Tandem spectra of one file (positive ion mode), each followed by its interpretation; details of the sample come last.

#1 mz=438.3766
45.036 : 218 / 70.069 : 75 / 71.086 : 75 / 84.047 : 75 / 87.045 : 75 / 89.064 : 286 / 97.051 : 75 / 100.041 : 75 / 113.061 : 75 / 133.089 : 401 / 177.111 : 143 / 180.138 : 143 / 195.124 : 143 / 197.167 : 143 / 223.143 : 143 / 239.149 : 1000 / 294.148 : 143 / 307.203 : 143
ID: Tentative composition C23H52NO6+. This spectrum alone may not be enough to confirm it. (p = 0.61). Observed at 9.5 min.
Structure candidates for C23H48O6 [M+NH4]+, most likely first: 2-[2-[2-[2-(2-tridecoxyethoxy)ethoxy]ethoxy]ethoxy]ethanol, CCCCCCCCCCCCCOCCOCCOCCOCCOCCO, p=10%; CCCCCCCCCCCC(C)OCCOCCOCCOCCOCCO (in silico), p=6%; other, p=84%
Annotated peaks: 239.149 = C10H23O6+; 195.124 = C8H19O5+; 180.138 = C11H18NO+; 113.061 = C6H9O2+; 87.045 = C4H7O2+; 71.086 = C5H11+

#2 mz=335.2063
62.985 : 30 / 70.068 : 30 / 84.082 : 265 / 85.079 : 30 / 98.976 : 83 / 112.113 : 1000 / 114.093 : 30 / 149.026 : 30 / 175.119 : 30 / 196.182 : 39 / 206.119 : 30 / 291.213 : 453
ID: By mass alone: 112.113 C7H14N+, 84.082 C5H10N+. Formula: undetermined. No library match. Observed at 9.3 min.

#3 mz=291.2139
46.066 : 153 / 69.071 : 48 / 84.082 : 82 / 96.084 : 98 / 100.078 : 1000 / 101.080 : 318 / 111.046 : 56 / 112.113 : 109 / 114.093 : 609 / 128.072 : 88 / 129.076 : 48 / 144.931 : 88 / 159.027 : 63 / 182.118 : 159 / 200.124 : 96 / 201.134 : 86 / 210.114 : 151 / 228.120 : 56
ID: By mass alone: 114.093 C6H12NO+, 112.113 C7H14N+, 84.082 C5H10N+, 46.066 C2H8N+. Formula: undetermined. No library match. Observed at 9.3 min.

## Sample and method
Organism: Haliotis discus hannai
Mass spectrometer: ABI Sciex 5600 TripleTOF
Treatment: 31 °C acute heat for 3 hours
Material: hepatopancreas
Method: positive ion mode, HILIC
Acclimation: 30 °C for 62 days
Sample metadata: chromatography: HILIC; Acquity UPLC BEH Amide (100 x 2.1mm, 1.7µm); heat exposure: group H exposure to 31°C for 3hours
Data set: Metabolomics Adaptation of Juvenile Pacific Abalone Haliotis discus hannai to Heat Stress
Repository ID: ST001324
